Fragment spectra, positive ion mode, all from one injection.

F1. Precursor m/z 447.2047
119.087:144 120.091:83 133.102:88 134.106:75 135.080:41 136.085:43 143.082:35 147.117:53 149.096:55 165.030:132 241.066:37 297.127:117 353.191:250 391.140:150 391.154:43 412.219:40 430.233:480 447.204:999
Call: Precursor loses C4H8 to 391.140. Low-mass fragments fit 147.117 C11H15+, 133.102 C10H13+, 119.087 C9H11+. It comes off at 0.8 min.

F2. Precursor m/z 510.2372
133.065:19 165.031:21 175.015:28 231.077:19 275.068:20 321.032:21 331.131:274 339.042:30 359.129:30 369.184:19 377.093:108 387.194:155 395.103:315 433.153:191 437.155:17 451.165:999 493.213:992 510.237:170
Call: C22H42NO8P2+; most likely C22H38O8P2 as [M+NH4]+. No structure assigned. This scan alone may not settle the call. It comes off at 0.8 min.
Peak assignments: m/z 395.103 C15H25O8P2+; m/z 433.153 C19H31O7P2+ loss of C3H11NO; m/z 451.165 C19H33O8P2+ loss of C3H9N; m/z 493.213 C22H39O8P2+ loss of NH3; m/z 510.237 precursor

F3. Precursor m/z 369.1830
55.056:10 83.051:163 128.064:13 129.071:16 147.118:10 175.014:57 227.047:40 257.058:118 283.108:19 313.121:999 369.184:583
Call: Best ion formula, uncertain: C21H25N2O4+. It comes off at 0.8 min.
Peak assignments: m/z 83.051 C5H7O+; m/z 257.058 C13H9N2O4+; m/z 313.121 C17H17N2O4+ loss of C4H8; m/z 369.184 precursor

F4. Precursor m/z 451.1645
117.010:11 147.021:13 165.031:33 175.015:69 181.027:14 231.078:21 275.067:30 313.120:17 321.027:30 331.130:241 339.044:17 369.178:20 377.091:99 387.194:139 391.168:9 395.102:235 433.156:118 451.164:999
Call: Candidate ion formulas, none certain: C21H28N2O7P+, score 0.14. Precursor loses H2O to 433.156, C4H8 to 395.102. It comes off at 0.8 min.

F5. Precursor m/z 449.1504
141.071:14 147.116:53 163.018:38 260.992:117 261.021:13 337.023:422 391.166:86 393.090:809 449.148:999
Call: Best ion formula, uncertain: C19H31O8P2+. This scan alone may not settle the call. It comes off at 0.9 min.
Peak assignments: m/z 147.116 C11H15+; m/z 260.992 C5H11O8P2+; m/z 337.023 C11H15O8P2+; m/z 393.090 C15H23O8P2+ loss of C4H8; m/z 449.148 precursor
Chance of each structure for C19H30O8P2 [M+H]+: CC(C)(C)c1ccc(OP2(=O)OCC3(COP(=O)(O)OC3)CO2)c(C(C)(C)C)c1, p=32%; none of these, p=68%

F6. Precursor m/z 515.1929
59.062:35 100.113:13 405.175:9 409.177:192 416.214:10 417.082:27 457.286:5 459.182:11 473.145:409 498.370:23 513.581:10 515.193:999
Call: C22H38NaO8P2+; most likely C22H38O8P2 as [M+Na]+. No structure assigned. This ion alone may not settle the call. It comes off at 0.9 min.
Peak assignments: m/z 417.082 C15H24NaO8P2+ loss of C7H14; m/z 473.145 C19H32NaO8P2+ loss of C3H6; m/z 515.193 precursor

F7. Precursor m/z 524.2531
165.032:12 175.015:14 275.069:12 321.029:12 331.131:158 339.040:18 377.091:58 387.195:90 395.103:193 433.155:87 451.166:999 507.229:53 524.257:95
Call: No annotation. It comes off at 0.9 min.

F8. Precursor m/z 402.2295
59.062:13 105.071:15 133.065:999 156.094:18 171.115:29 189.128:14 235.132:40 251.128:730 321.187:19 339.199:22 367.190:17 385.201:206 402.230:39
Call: Best ion formula, uncertain: C23H32NO5+. It comes off at 0.9 min.
Peak assignments: m/z 133.065 C9H9O+; m/z 251.128 C14H19O4+; m/z 385.201 C23H29O5+ loss of NH3; m/z 402.230 precursor

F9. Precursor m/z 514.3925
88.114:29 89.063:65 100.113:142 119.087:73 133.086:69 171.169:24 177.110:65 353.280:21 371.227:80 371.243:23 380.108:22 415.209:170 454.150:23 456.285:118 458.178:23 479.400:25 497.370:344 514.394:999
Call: Best ion formula, uncertain: C25H56NO9+. It comes off at 0.9 min.
Peak assignments: m/z 119.087 C9H11+; m/z 133.086 C6H13O3+; m/z 371.227 C16H35O9+; m/z 497.370 C25H53O9+ loss of NH3; m/z 514.394 precursor

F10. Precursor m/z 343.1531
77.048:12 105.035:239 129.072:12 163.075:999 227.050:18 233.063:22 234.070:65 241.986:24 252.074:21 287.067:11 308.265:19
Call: [M+H]+ of C20H22O5; best candidate, uncertain: Di(propylene glycol) dibenzoate, CC(COCC(C)OC(=O)c1ccccc1)OC(=O)c1ccccc1. Likely class: Benzene and substituted derivatives. It comes off at 1.0 min.
Peak assignments: m/z 105.035 C7H5O+; m/z 163.075 C10H11O2+
Chance of each structure for C20H22O5 [M+H]+: Di(propylene glycol) dibenzoate, CC(COCC(C)OC(=O)c1ccccc1)OC(=O)c1ccccc1, p=68%; 2-(2-benzoyloxypropoxy)propyl benzoate, CC(COC(=O)c1ccccc1)OCC(C)OC(=O)c1ccccc1, p=9%; 3-(3-benzoyloxypropoxy)propyl benzoate, O=C(OCCCOCCCOC(=O)c1ccccc1)c1ccccc1, p=8%; 2-(1-benzoyloxypropan-2-yloxy)propyl benzoate, CC(COC(=O)c1ccccc1)OC(C)COC(=O)c1ccccc1, p=8%; none of these, p=7%

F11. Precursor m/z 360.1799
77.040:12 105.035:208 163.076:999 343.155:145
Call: [M+NH4]+ of C20H22O5; a weak lead is Di(propylene glycol) dibenzoate, CC(COCC(C)OC(=O)c1ccccc1)OC(=O)c1ccccc1 or something close to it. It comes off at 1.0 min.
Peak assignments: m/z 105.035 C7H5O+; m/z 163.076 C10H11O2+; m/z 343.155 C20H23O5+ loss of NH3
Chance of each structure for C20H22O5 [M+NH4]+: Di(propylene glycol) dibenzoate, CC(COCC(C)OC(=O)c1ccccc1)OC(=O)c1ccccc1, p=40%; 3-(3-benzoyloxypropoxy)propyl benzoate, O=C(OCCCOCCCOC(=O)c1ccccc1)c1ccccc1, p=8%; 2-(2-benzoyloxypropoxy)propyl benzoate, CC(COC(=O)c1ccccc1)OCC(C)OC(=O)c1ccccc1, p=4%; 2-(1-benzoyloxypropan-2-yloxy)propyl benzoate, CC(COC(=O)c1ccccc1)OC(C)COC(=O)c1ccccc1, p=3%; none of these, p=45%

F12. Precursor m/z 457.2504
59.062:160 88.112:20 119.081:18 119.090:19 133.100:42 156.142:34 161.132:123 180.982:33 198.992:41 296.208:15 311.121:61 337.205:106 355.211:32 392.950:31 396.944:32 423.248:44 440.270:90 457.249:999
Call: Low-mass fragments fit 88.112 C5H14N+. It comes off at 1.0 min.

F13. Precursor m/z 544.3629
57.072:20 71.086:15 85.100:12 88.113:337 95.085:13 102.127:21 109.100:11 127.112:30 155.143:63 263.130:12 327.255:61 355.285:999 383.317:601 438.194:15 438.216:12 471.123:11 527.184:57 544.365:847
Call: Candidate ion formulas, none certain: C32H50NO6+, score 0.48. Low-mass fragments fit 88.113 C5H14N+. It comes off at 1.0 min.

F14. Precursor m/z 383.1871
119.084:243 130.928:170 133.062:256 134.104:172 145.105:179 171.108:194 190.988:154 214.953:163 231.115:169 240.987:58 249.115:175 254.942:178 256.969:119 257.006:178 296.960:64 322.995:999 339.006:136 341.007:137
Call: Best ion formula, uncertain: C23H27O5+. This ion alone may not settle the call. It comes off at 1.0 min.

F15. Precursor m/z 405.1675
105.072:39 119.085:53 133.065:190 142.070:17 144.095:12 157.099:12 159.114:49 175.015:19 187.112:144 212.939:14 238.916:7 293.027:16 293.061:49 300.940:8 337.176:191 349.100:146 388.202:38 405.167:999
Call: C23H26NaO5+; most likely C23H26O5 as [M+Na]+. No structure assigned. This ion alone may not settle the call. It comes off at 1.0 min.
Peak assignments: m/z 119.085 C9H11+; m/z 133.065 C9H9O+; m/z 187.112 C13H15O+; m/z 405.167 precursor

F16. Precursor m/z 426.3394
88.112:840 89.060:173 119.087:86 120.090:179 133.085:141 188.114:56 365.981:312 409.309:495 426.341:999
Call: Best ion formula, uncertain: C21H48NO7+. Likely class: Organooxygen compounds. This scan alone may not settle the call. It comes off at 1.0 min.
Peak assignments: m/z 89.060 C4H9O2+; m/z 119.087 C9H11+; m/z 133.085 C6H13O3+; m/z 426.341 precursor

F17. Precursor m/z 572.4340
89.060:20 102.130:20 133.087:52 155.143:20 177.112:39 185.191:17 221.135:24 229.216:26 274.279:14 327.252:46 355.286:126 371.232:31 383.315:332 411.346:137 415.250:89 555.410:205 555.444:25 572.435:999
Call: Precursor loses NH3 to 555.410. Low-mass fragments fit 89.060 C4H9O2+. It comes off at 1.0 min.

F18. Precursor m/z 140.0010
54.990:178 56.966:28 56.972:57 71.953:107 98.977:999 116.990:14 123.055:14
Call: Likely inorganic or metal-containing ion. It comes off at 1.1 min.

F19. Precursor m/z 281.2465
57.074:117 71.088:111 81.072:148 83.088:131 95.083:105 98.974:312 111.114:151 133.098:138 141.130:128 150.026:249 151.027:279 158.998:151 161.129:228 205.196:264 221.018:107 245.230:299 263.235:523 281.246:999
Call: Ion formula C18H33O2+; adduct and structure open. It comes off at 1.1 min.

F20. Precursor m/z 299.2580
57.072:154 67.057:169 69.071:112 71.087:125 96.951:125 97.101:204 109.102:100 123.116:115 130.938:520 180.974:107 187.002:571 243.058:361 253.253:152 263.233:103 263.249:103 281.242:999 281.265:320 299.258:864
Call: Ion formula C18H35O3+; adduct and structure open. This scan alone may not settle the call. Some main peaks are unassigned, so the spectrum may be mixed. It comes off at 1.1 min.

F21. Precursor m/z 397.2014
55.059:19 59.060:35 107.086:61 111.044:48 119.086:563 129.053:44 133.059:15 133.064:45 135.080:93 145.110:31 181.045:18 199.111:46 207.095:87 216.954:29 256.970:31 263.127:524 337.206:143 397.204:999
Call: Ion formula C24H29O5+; adduct and structure open. It comes off at 1.1 min.
Peak assignments: m/z 107.086 C8H11+; m/z 111.044 C6H7O2+; m/z 119.086 C9H11+; m/z 133.064 C9H9O+; m/z 135.080 C9H11O+; m/z 199.111 C14H15O+; m/z 263.127 C15H19O4+; m/z 397.204 precursor
Chance of each structure for C24H30O6 [M+H-H2O]+: Dimethyldibenzylidene sorbitol, Cc1ccc(C2OC3COC(c4ccc(C)c(C)c4)OC3C(C(O)CO)O2)cc1C, p=21%; Cc1ccc(C)c(C2OC3COC(c4cc(C)ccc4C)OC3C(C(O)CO)O2)c1, p=4%; none of these, p=75%

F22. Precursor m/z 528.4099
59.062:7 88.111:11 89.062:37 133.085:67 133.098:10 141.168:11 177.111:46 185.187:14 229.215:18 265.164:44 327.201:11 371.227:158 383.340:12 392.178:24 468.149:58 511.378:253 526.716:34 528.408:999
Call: Best ion formula, uncertain: C26H58NO9+. This scan alone may not settle the call. It comes off at 1.1 min.

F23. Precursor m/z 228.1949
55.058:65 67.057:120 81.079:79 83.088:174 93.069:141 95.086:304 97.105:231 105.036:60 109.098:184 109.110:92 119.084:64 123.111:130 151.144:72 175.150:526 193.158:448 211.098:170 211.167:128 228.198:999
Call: Ion formula C13H26NO2+; adduct and structure open. This scan alone may not settle the call. It comes off at 1.1 min.

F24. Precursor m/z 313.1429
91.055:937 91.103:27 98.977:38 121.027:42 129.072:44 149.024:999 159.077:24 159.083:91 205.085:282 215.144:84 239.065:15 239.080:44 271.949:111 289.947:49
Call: [M+H]+ of C19H20O4; probably Benzyl butyl phthalate, CCCCOC(=O)c1ccccc1C(=O)OCc1ccccc1 or a near isomer. Likely class: Benzene and substituted derivatives. It comes off at 1.1 min.
Peak assignments: m/z 91.055 C7H7+; m/z 121.027 C7H5O2+; m/z 149.024 C8H5O3+; m/z 205.085 C12H13O3+; m/z 215.144 C15H19O+ loss of C4H2O3
Chance of each structure for C19H20O4 [M+H]+: Benzyl butyl phthalate, CCCCOC(=O)c1ccccc1C(=O)OCc1ccccc1, p=44%; none of these, p=56%

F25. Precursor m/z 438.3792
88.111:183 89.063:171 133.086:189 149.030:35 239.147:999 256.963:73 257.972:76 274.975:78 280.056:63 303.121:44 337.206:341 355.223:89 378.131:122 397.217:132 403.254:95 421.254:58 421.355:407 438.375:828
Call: Precursor loses NH3 to 421.355. Low-mass fragments fit 88.111 C5H14N+. It comes off at 1.1 min.

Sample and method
Source: Homo sapiens
Method: positive mode
Material: vitreous body
Clinical group: retinal detachment
Title: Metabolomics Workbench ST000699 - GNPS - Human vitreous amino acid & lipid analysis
